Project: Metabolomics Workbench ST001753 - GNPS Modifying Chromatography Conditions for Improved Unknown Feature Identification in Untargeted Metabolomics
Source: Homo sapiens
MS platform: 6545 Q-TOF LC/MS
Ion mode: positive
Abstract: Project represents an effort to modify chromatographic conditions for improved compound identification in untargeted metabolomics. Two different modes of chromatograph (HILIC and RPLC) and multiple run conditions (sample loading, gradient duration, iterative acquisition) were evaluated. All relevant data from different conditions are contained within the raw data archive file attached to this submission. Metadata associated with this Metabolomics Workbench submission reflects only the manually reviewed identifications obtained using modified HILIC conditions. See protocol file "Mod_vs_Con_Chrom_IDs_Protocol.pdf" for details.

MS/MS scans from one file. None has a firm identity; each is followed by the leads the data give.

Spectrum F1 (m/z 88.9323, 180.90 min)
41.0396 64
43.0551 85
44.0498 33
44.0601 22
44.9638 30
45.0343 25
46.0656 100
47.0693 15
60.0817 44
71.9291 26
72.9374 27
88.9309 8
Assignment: Likely iron adduct ion: FeHO2+. Estimated probability 0.97.

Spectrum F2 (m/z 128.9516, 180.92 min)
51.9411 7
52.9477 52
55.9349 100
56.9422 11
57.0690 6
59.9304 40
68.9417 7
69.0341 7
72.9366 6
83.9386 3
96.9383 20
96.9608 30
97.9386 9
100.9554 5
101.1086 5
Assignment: Likely inorganic or metal-containing ion. Estimated probability 0.80.

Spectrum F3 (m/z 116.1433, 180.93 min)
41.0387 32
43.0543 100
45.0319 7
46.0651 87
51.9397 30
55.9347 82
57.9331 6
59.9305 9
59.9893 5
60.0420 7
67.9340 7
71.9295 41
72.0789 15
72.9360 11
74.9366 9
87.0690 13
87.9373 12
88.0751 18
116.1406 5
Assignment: Likely formula C7H17N ([M+H]+, ion C7H18N+).

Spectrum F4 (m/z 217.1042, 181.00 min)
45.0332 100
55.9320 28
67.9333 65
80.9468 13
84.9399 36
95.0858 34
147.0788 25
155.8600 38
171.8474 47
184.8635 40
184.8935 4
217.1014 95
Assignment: Small ions: 45.0332 C2H5O+. No confident formula. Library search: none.

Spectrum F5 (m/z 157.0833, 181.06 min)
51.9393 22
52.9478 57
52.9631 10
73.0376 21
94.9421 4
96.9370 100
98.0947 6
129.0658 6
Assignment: Likely inorganic or metal-containing ion. Estimated probability 0.80.

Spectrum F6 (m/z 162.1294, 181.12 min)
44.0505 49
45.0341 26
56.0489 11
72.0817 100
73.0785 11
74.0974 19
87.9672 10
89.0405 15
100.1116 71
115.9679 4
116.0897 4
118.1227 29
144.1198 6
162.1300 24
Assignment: Small ions: 100.1116 C6H14N+. No confident formula. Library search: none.

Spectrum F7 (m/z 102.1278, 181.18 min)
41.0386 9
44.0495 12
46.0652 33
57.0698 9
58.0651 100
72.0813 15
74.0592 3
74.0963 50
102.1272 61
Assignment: Likely Triethylamine, CCN(CC)CC (C6H15N, [M+H]+). Likely class: Organonitrogen compounds. Estimated probability 0.80.
Fragment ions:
41.0386: C3H5+
44.0495: C2H6N+
46.0652: C2H8N+
57.0698: C4H9+
58.0651: C3H8N+
72.0813: C4H10N+
74.0963: C4H12N+
102.1272: C6H16N+ (precursor)
Ranked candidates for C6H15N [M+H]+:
Triethylamine, CCN(CC)CC, p=0.80
not listed, p=0.20

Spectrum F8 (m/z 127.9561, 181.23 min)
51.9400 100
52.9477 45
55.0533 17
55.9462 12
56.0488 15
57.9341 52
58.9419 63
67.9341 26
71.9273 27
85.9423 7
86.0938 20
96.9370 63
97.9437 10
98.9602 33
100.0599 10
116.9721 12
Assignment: Likely inorganic or metal-containing ion. Estimated probability 0.80.

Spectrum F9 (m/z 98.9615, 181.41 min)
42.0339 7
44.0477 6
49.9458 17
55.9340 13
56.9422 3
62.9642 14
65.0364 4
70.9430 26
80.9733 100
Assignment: Likely inorganic or metal-containing ion. Estimated probability 0.80.

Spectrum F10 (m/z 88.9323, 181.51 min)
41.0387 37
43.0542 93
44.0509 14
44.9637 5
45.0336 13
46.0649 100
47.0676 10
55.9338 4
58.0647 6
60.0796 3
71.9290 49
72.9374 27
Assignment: Likely iron adduct ion: FeHO2+. Estimated probability 0.97.

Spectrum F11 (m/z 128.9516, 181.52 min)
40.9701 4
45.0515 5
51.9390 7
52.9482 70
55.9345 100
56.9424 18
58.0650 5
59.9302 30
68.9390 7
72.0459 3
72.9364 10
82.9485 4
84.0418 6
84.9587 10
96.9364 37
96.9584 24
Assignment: Likely inorganic or metal-containing ion. Estimated probability 0.80.

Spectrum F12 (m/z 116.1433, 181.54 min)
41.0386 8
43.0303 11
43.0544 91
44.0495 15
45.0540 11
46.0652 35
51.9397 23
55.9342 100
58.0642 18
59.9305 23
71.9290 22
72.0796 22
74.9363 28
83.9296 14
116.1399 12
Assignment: Likely formula C7H17N ([M+H]+, ion C7H18N+). Some main peaks are unassigned, so the spectrum may be mixed.

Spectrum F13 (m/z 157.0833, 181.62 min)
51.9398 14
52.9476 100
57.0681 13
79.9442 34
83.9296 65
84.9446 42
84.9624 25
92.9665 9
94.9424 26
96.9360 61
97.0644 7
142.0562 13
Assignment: Likely inorganic or metal-containing ion. Estimated probability 0.80.

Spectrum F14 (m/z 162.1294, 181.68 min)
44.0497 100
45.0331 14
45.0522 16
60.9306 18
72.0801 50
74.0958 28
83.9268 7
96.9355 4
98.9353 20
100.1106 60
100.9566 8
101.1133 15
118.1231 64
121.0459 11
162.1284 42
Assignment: Small ions: 74.0958 C4H12N+, 72.0801 C4H10N+, 44.0497 C2H6N+. No confident formula. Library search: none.

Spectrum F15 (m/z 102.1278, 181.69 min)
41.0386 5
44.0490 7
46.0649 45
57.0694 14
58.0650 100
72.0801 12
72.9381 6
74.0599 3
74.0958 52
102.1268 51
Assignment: Likely Triethylamine, CCN(CC)CC (C6H15N, [M+H]+). Likely class: Organonitrogen compounds. Estimated probability 0.80.
Fragment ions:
41.0386: C3H5+
44.0490: C2H6N+
46.0649: C2H8N+
57.0694: C4H9+
58.0650: C3H8N+
72.0801: C4H10N+
74.0958: C4H12N+
102.1268: C6H16N+ (precursor)
Ranked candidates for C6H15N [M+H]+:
Triethylamine, CCN(CC)CC, p=0.80
not listed, p=0.20

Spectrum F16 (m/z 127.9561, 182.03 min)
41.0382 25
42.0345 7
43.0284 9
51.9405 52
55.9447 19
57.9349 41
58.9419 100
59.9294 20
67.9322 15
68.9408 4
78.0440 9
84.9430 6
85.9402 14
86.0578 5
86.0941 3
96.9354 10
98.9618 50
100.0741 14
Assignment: Likely inorganic or metal-containing ion. Estimated probability 0.80.

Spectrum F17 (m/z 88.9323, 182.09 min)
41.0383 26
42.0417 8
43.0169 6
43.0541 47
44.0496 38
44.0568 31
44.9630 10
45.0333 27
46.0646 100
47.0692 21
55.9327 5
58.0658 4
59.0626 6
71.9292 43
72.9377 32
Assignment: Likely iron adduct ion: FeHO2+. Estimated probability 0.97.

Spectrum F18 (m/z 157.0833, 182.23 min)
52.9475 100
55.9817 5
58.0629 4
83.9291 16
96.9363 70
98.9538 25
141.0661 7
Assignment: Likely inorganic or metal-containing ion. Estimated probability 0.80.

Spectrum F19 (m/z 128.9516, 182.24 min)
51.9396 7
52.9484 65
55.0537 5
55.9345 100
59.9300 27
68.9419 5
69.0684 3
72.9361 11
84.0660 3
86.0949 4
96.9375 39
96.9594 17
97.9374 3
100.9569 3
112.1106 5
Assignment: Likely inorganic or metal-containing ion. Estimated probability 0.80.

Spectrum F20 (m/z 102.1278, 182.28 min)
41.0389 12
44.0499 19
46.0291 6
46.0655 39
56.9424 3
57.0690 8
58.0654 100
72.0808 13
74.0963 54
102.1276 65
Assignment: Likely Triethylamine, CCN(CC)CC (C6H15N, [M+H]+). Likely class: Organonitrogen compounds. Estimated probability 0.80.
Fragment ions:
41.0389: C3H5+
44.0499: C2H6N+
46.0655: C2H8N+
57.0690: C4H9+
58.0654: C3H8N+
72.0808: C4H10N+
74.0963: C4H12N+
102.1276: C6H16N+ (precursor)
Ranked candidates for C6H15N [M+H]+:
Triethylamine, CCN(CC)CC, p=0.80
not listed, p=0.20

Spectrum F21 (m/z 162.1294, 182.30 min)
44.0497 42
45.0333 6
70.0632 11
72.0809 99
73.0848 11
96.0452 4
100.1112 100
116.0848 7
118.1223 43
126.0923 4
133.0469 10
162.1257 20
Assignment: Small ions: 100.1112 C6H14N+, 72.0809 C4H10N+, 44.0497 C2H6N+. No confident formula. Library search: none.

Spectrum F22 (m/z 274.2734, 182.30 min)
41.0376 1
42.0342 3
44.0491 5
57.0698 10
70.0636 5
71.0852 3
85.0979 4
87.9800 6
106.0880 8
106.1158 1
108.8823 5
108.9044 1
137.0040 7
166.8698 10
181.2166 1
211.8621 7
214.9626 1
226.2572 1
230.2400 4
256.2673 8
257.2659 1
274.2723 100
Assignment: Composition C16H36NO2+; not identified further.
